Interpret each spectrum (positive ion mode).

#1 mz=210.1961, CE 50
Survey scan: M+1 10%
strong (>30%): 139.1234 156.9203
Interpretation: Composition C12H24N3+; not identified further. This scan alone may not settle the call. Elutes at 10.8 min.
Fragment ions: 139.1234: C8H15N2+ loss of C4H9N

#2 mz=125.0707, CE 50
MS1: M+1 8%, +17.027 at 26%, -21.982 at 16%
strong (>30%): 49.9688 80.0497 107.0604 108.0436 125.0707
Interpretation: Tentatively 2,4-diaminophenol, Nc1ccc(O)c(N)c1 (C6H8N2O, [M+H]+). Elutes at 10.8 min.
Chance of each structure for C6H8N2O [M+H]+: 2,4-diaminophenol, Nc1ccc(O)c(N)c1, p=0.65 | 2,6-diiminocyclohex-3-en-1-ol, N=C1C=CCC(=N)C1O, p=0.03 | none of these, p=0.32
Fragment ions: 125.0707: C6H9N2O+ precursor | 108.0436: C6H6NO+ loss of NH3 | 107.0604: C6H7N2+ loss of H2O | 80.0497: C5H6N+ loss of CH3NO

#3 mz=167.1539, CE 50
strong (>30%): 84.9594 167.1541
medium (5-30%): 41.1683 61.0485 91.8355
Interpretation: Reads as inorganic or metal-containing ion. This scan alone may not settle the call. The spectrum may be mixed. Elutes at 10.9 min.

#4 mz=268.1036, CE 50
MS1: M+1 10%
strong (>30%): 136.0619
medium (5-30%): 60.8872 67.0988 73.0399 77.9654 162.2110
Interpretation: Ion formula probably C10H14N5O4+. Elutes at 10.9 min.
Chance of each structure for C10H13N5O4 [M+H]+: 2-(hydroxymethyl)-5-(2-imino-1H-purin-9-yl)oxolane-3,4-diol, N=c1nc2c(c[nH]1)ncn2C1OC(CO)C(O)C1O, p=0.14 | Adenosine, Nc1ncnc2c1ncn2C1OC(CO)C(O)C1O, p=0.06 | 2-(6-aminopurin-9-yl)oxane-3,4,5-triol, Nc1ncnc2c1ncn2C1OCC(O)C(O)C1O, p=0.04 | none of these, p=0.76
Fragment ions: 136.0619: C5H6N5+ | 73.0399: C2H5N2O+

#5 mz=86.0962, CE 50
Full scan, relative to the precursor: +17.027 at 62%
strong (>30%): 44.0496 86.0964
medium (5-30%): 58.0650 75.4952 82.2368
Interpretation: Composition C5H12N+; not identified further. Possibly formed in the source. Elutes at 10.9 min.
Fragment ions: 86.0964: C5H12N+ precursor | 58.0650: C3H8N+ loss of C2H4 | 44.0496: C2H6N+ loss of C3H6

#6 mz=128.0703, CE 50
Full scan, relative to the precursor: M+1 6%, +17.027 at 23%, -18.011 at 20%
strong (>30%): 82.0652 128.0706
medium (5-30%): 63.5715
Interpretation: Composition C6H10NO2+; not identified further. This scan alone may not settle the call. Elutes at 10.9 min.
Chance of each structure: O=C(O)C1=NCCCC1 as [M+H]+, p=0.28 | Isoguvacine, O=C(O)C1=CCNCC1 as [M+H]+, p=0.06 | O=C(O)C1CCC(O)CN1 as [M+H-H2O]+, p=0.04 | 4-Methylene-proline, C=C1CNC(C(=O)O)C1 as [M+H]+, p=0.04 | none of these, p=0.58
Fragment ions: 128.0706: C6H10NO2+ precursor | 82.0652: C5H8N+ loss of CH2O2

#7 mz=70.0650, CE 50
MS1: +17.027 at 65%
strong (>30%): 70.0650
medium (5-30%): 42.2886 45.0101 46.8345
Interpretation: Ion formula probably C4H8N+. This scan alone may not settle the call. Elutes at 10.9 min.

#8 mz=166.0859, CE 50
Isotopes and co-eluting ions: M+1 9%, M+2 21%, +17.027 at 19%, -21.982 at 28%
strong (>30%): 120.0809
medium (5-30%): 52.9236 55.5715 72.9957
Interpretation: Likely formula C9H11NO2 ([M+H]+, ion C9H12NO2+). Elutes at 10.9 min.
Chance of each structure for C9H11NO2 [M+H]+: Phenylalanine, NC(Cc1ccccc1)C(=O)O, p=0.14 | none of these, p=0.86
Fragment ions: 120.0809: C8H10N+ loss of CH2O2

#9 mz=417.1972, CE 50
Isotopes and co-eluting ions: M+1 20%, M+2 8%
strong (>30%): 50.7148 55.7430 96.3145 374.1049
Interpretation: Composition C17H29N4O8+; not identified further. This scan alone may not settle the call. Some main peaks are unassigned, so the spectrum may be mixed. Elutes at 10.9 min.

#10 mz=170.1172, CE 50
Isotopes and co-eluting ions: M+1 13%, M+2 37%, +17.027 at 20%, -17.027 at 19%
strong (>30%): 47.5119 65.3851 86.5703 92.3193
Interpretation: Ion formula probably C9H16NO2+. This scan alone may not settle the call. Some main peaks are unassigned, so the spectrum may be mixed. Elutes at 10.9 min.

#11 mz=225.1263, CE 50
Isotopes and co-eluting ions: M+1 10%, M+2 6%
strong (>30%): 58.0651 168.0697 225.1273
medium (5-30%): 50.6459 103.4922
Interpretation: Composition C8H21N2O3S+; not identified further. Elutes at 10.9 min.
Chance of each structure for C8H21N2O3S [M]+: 3-aminopropyl-dimethyl-(3-sulfopropyl)azanium, C[N+](C)(CCCN)CCCS(=O)(=O)O, p=0.30 | none of these, p=0.70
Fragment ions: 225.1273: C8H21N2O3S+ precursor | 168.0697: C5H14NO3S+ loss of C3H7N | 58.0651: C3H8N+

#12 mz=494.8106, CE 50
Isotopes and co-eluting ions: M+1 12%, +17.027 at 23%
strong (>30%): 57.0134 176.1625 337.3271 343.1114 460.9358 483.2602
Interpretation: Reads as inorganic or metal-containing ion. This scan alone may not settle the call. Elutes at 10.9 min.

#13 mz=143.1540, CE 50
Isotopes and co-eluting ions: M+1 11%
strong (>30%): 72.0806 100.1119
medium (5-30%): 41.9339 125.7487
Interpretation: Composition C8H19N2+; not identified further. Elutes at 10.9 min.
Fragment ions: 100.1119: C6H14N+ loss of C2H5N | 72.0806: C4H10N+ loss of C4H9N

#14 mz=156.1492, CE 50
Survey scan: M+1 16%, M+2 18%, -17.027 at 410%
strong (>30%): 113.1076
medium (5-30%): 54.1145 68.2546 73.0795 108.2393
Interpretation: Composition C8H18N3+; not identified further. This scan alone may not settle the call. Some main peaks are unassigned, so the spectrum may be mixed. Elutes at 10.9 min.

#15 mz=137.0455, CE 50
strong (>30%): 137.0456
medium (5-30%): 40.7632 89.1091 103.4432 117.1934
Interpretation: Composition C5H5N4O+; not identified further. This scan alone may not settle the call. Elutes at 10.9 min.

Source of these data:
Instrument: Thermo Orbitrap Exploris 240
Run type: pooled QC
This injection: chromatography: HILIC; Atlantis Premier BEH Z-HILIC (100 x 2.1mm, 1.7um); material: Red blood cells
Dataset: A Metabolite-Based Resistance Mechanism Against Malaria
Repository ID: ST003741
